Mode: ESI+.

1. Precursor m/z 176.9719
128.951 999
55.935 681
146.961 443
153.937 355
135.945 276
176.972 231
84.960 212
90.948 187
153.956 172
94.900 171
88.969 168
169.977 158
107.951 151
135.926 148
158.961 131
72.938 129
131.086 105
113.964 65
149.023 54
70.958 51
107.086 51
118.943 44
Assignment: Likely inorganic or metal-containing ion. Estimated probability 0.80. It comes off at 318 s.

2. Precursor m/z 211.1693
95.086 999 C7H11+
81.070 664 C6H9+
175.148 564 C13H19+
67.055 543 C5H7+
109.102 519 C8H13+
55.055 446 C4H7+
83.086 389 C6H11+
69.070 331 C5H9+
133.101 319 C10H13+
119.086 275
193.159 258 C13H21O+
97.102 223 C7H13+
93.070 183 C7H9+
211.169 182 precursor
97.065 181 C6H9O+
91.055 177 C7H7+
105.070 174 C8H9+
107.086 150 C8H11+
128.951 147
147.117 141 C11H15+
79.055 126 C6H7+
57.071 120 C4H9+
Assignment: Likely the lipid FA 13:1;O (C13H24O3, [M+H-H2O]+). Estimated probability 0.74. It comes off at 319 s.

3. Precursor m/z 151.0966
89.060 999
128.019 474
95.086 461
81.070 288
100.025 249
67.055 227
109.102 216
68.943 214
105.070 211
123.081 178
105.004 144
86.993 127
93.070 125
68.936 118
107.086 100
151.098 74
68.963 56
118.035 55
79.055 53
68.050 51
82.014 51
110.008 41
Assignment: [M+H]+ of C6H14O4, probably Triethylene glycol, OCCOCCOCCO. Much of the strong signal is not assigned to this ion. It comes off at 322 s.

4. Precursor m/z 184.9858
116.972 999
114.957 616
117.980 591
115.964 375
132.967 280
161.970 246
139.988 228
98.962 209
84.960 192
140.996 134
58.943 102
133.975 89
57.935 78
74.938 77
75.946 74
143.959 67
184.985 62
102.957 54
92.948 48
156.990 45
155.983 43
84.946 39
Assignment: Likely inorganic or metal-containing ion. Estimated probability 0.80. It comes off at 323 s.

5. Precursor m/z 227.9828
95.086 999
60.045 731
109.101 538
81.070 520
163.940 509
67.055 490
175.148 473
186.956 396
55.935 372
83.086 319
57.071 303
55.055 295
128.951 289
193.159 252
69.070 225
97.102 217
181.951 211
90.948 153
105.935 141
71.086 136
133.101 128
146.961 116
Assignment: Likely inorganic or metal-containing ion. This scan alone may not settle the call. Estimated probability 0.78. It comes off at 326 s.

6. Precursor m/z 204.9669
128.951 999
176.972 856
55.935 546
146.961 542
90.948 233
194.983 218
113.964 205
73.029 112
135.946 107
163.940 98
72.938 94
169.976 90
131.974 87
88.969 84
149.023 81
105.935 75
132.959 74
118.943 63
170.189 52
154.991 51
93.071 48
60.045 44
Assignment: Likely inorganic or metal-containing ion. Estimated probability 0.80. It comes off at 327 s.

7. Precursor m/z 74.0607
74.061 999 precursor
56.050 370 C3H6N+
57.034 148 C3H5O+
57.071 19
Assignment: Ion formula probably C3H8NO+. Estimated probability 0.89. It comes off at 328 s.
Candidates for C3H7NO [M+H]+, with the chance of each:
2-aminoprop-2-en-1-ol, C=C(N)CO: 15%
N-Methylacetamide, CNC(C)=O: 11%
Propanamide, CCC(N)=O: 9%
3-aminoprop-2-en-1-ol, NC=CCO: 8%
Aminoacetone, CC(=O)CN: 7%
none of these: 50%

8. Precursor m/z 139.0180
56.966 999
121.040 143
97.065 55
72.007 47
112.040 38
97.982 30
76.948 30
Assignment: Likely calcium adduct ion: CaC4H7N2O+. This scan alone may not settle the call. Estimated probability 0.90. It comes off at 329 s.

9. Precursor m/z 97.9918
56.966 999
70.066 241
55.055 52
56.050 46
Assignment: Unassigned. It comes off at 331 s.

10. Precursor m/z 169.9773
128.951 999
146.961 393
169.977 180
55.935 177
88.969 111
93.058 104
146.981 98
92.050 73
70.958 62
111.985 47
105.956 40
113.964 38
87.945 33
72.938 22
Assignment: Likely inorganic or metal-containing ion. Estimated probability 0.80. It comes off at 333 s.

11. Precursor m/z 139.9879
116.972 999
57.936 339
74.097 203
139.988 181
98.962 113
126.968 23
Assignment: Likely inorganic or metal-containing ion. This scan alone may not settle the call. Estimated probability 0.78. It comes off at 334 s.

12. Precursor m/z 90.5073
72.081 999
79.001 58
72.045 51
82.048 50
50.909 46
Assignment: Not annotated. It comes off at 334 s.

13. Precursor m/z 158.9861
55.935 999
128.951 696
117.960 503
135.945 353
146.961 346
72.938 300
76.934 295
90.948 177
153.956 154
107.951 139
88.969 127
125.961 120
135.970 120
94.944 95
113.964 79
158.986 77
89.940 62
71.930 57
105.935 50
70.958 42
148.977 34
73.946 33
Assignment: Likely inorganic or metal-containing ion. Estimated probability 0.80. It comes off at 335 s.

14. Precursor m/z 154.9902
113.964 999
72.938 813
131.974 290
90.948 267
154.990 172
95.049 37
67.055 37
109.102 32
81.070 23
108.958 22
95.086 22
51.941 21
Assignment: Likely inorganic or metal-containing ion. Estimated probability 0.80. It comes off at 335 s.

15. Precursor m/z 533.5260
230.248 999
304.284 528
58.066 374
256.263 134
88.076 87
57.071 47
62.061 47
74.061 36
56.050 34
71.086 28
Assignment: Small ions: 88.076 C4H10NO+, 58.066 C3H8N+. It comes off at 335 s.

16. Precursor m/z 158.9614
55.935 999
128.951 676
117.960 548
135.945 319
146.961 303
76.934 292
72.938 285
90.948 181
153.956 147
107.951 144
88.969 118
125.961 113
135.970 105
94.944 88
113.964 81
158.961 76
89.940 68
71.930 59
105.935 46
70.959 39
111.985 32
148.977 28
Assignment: Likely inorganic or metal-containing ion. Estimated probability 0.80. It comes off at 335 s.

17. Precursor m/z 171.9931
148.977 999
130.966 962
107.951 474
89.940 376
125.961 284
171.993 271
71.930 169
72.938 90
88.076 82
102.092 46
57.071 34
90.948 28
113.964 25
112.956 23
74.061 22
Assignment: Likely inorganic or metal-containing ion. Estimated probability 0.80. It comes off at 335 s.

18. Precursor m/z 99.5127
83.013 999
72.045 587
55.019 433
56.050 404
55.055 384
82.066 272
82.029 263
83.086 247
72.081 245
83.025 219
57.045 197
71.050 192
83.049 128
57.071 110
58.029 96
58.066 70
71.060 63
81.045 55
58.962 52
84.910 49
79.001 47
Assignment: Not annotated. It comes off at 336 s.

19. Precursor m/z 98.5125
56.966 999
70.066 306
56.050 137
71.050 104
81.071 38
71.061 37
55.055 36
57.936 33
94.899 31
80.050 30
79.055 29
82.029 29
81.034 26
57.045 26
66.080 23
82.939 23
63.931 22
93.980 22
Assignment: No annotation. It comes off at 336 s.

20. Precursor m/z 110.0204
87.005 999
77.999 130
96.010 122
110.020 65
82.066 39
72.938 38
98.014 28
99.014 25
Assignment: Likely magnesium adduct ion: MgC2H4N3O+. This scan alone may not settle the call. Estimated probability 0.90. It comes off at 337 s.

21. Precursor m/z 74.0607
74.061 999 precursor
56.050 336 C3H6N+
57.034 144 C3H5O+
69.904 28
57.071 16
Assignment: Ion formula probably C3H8NO+. Estimated probability 0.89. It comes off at 338 s.
Candidates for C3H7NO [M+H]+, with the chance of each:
2-aminoprop-2-en-1-ol, C=C(N)CO: 15%
N-Methylacetamide, CNC(C)=O: 11%
Propanamide, CCC(N)=O: 9%
3-aminoprop-2-en-1-ol, NC=CCO: 8%
Aminoacetone, CC(=O)CN: 7%
none of these: 50%

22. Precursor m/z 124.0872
124.087 999 precursor
83.061 109 C4H7N2+
96.045 103
107.061 42 C6H7N2+
112.040 27
Assignment: Composition C6H10N3+; not identified further. This scan alone may not settle the call. Estimated probability 0.98. It comes off at 339 s.

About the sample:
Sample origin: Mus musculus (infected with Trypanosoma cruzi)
Instrument: Q Exactive
Study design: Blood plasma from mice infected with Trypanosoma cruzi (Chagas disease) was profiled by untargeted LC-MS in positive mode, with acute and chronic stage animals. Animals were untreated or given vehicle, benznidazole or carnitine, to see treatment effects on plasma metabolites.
Latitude and longitude as deposited: 35.19 N, 97.44 W
Method: polar C18, positive mode, Q Exactive
Health: acute Chagas disease
Treatment: vehicle
Extract: methanol (100%)
Material: blood plasma
Dataset: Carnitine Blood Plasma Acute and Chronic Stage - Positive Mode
